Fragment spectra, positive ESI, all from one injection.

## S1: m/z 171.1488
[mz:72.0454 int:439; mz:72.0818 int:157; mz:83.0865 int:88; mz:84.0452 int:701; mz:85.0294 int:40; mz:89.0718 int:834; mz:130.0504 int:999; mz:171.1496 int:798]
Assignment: Low-mass fragments fit 89.0718 C3H9N2O+, 84.0452 C4H6NO+, 83.0865 C6H11+, 72.0818 C4H10N+, 72.0454 C3H6NO+. Often a marker: 84.0452 (glutamate or glutamine fragment); isomers are possible. tR 13.6 min.

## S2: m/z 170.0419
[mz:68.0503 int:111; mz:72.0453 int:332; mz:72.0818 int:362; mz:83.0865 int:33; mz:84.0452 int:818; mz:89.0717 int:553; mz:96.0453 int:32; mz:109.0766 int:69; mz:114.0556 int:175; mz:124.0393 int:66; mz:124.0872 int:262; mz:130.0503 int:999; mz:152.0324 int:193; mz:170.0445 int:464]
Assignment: Low-mass fragments fit 130.0503 C5H8NO3+, 114.0556 C5H8NO2+, 84.0452 C4H6NO+, 72.0453 C3H6NO+, 68.0503 C4H6N+. Often a marker: 84.0452 (glutamate or glutamine fragment); isomers are possible. tR 13.6 min.

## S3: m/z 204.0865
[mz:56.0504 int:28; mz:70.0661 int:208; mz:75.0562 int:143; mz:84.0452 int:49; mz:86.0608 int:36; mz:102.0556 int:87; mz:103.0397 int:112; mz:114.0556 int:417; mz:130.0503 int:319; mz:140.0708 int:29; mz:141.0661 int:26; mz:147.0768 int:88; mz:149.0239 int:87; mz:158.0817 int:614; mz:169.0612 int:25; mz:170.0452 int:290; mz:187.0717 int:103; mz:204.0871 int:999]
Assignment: Low-mass fragments fit 147.0768 C5H11N2O3+, 130.0503 C5H8NO3+, 114.0556 C5H8NO2+, 103.0397 C4H7O3+, 102.0556 C4H8NO2+, 86.0608 C4H8NO+, 84.0452 C4H6NO+, 75.0562 C2H7N2O+, 70.0661 C4H8N+. Often a marker: 70.0661 (proline immonium); isomers are possible. tR 13.7 min.

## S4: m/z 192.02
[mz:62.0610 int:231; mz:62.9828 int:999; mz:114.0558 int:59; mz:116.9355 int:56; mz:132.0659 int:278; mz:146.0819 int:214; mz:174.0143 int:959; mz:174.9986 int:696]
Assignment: Low-mass fragments fit 114.0558 C5H8NO2+. tR 13.7 min.

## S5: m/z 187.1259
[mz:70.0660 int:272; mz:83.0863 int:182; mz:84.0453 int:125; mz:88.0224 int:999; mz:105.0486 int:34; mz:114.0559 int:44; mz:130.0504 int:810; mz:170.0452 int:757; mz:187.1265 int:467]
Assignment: Low-mass fragments fit 83.0863 C6H11+, 70.0660 C4H8N+. Often a marker: 70.0660 (proline immonium); isomers are possible. tR 13.7 min.

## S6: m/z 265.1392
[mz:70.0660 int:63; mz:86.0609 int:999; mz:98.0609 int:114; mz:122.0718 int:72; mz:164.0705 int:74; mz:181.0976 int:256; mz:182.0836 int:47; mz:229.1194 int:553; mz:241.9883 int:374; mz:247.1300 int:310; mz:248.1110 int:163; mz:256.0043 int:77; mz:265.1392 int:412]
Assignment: Low-mass fragments fit 122.0718 C6H8N3+, 98.0609 C5H8NO+, 86.0609 C4H8NO+, 70.0660 C4H8N+. tR 13.7 min.

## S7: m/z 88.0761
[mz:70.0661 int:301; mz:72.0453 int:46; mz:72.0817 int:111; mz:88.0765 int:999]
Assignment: Low-mass fragments fit 72.0817 C4H10N+, 72.0453 C3H6NO+, 70.0661 C4H8N+. Often a marker: 70.0661 (proline immonium); isomers are possible. tR 13.7 min.

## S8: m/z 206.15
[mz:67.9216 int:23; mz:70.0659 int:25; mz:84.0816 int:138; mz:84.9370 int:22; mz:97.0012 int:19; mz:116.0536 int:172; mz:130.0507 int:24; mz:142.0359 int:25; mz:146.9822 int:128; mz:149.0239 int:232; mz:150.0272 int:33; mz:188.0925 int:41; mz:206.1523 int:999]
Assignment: Low-mass fragments fit 84.0816 C5H10N+, 70.0659 C4H8N+. Often a marker: 84.0816 (lysine or pipecolate immonium); isomers are possible. tR 13.8 min.

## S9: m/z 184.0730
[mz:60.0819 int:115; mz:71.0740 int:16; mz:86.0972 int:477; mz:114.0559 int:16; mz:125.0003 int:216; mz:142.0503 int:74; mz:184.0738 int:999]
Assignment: Low-mass fragments fit 142.0503 C6H8NO3+, 86.0972 C5H12N+, 60.0819 C3H10N+. tR 13.8 min.

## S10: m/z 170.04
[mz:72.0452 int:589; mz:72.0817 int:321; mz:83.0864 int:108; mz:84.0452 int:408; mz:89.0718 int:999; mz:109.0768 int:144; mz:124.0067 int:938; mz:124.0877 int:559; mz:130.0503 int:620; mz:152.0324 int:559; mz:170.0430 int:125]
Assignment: Low-mass fragments fit 84.0452 C4H6NO+. Often a marker: 84.0452 (glutamate or glutamine fragment); isomers are possible. tR 13.8 min.

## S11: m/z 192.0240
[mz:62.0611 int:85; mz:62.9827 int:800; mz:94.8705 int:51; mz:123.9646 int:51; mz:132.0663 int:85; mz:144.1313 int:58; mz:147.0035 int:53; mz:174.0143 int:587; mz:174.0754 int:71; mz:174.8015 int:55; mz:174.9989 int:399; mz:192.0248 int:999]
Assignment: Unassigned. tR 13.8 min.

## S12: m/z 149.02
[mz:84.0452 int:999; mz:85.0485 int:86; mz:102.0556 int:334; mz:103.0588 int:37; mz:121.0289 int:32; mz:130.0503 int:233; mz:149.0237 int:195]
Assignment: No confident match or formula. tR 13.8 min.

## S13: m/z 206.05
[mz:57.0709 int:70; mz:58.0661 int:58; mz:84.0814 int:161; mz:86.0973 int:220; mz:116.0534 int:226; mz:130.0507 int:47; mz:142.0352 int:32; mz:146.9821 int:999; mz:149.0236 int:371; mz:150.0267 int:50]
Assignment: Low-mass fragments fit 86.0973 C5H12N+, 84.0814 C5H10N+, 58.0661 C3H8N+, 57.0709 C4H9+. Often a marker: 86.0973 (leucine or isoleucine immonium), 84.0814 (lysine or pipecolate immonium); isomers are possible. tR 13.9 min.

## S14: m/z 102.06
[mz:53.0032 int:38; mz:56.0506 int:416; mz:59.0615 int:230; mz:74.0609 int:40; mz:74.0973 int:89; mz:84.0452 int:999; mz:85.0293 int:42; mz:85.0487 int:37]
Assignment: Not annotated. tR 13.9 min.

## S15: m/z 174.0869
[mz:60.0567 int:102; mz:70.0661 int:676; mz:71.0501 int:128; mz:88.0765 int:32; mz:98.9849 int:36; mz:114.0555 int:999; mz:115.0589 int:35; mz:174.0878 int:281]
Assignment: Low-mass fragments fit 114.0555 C5H8NO2+, 71.0501 C4H7O+, 70.0661 C4H8N+. Often a marker: 70.0661 (proline immonium); isomers are possible. tR 13.9 min.

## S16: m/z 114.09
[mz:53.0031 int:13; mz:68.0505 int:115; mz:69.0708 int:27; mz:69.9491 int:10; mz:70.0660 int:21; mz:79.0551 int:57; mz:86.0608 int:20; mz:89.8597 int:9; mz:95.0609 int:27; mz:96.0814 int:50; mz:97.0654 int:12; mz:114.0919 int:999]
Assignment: Low-mass fragments fit 97.0654 C6H9O+, 96.0814 C6H10N+, 70.0660 C4H8N+, 68.0505 C4H6N+. Often a marker: 70.0660 (proline immonium); isomers are possible. tR 14.0 min.

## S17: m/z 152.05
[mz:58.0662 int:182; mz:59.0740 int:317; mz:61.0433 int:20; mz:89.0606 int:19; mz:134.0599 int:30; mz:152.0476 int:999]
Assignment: Low-mass fragments fit 89.0606 C4H9O2+, 58.0662 C3H8N+. tR 14.0 min.

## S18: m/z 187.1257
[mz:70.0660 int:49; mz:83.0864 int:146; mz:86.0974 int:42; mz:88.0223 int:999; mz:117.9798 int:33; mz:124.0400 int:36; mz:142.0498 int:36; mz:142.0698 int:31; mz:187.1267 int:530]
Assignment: Low-mass fragments fit 83.0864 C6H11+. tR 14.0 min.

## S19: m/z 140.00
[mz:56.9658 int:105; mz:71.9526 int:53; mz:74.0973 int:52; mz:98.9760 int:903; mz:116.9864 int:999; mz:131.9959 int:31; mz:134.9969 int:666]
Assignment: Reads as inorganic or metal-containing ion. Estimated probability 0.80. tR 14.0 min.

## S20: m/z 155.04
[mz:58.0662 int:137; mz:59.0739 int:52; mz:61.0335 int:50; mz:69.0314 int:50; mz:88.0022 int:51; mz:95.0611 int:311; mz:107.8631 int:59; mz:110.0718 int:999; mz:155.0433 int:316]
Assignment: Low-mass fragments fit 95.0611 C5H7N2+. tR 14.0 min.

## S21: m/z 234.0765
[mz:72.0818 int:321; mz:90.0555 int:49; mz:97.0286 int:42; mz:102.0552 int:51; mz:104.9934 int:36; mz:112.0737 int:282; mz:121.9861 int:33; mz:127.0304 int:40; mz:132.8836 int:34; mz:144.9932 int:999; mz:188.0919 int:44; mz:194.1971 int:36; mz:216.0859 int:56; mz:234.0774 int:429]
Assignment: Low-mass fragments fit 102.0552 C4H8NO2+, 72.0818 C4H10N+. tR 14.1 min.

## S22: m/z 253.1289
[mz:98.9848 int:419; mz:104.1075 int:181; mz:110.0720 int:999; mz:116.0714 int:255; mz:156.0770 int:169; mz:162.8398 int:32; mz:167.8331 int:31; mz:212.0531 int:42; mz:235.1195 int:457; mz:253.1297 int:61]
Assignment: Low-mass fragments fit 156.0770 C6H10N3O2+, 116.0714 C5H10NO2+, 104.1075 C5H14NO+. Often a marker: 104.1075 (choline); isomers are possible. tR 14.1 min.

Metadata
MS platform: Q Exactive
Preparation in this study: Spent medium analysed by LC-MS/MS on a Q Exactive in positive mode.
Sample metadata: method: Q Exactive, positive mode, LC-MS/MS; treatment: no bacteria (control); material: spent medium; run type: medium control
Data set: Avena isolates exudates uptake
Accession: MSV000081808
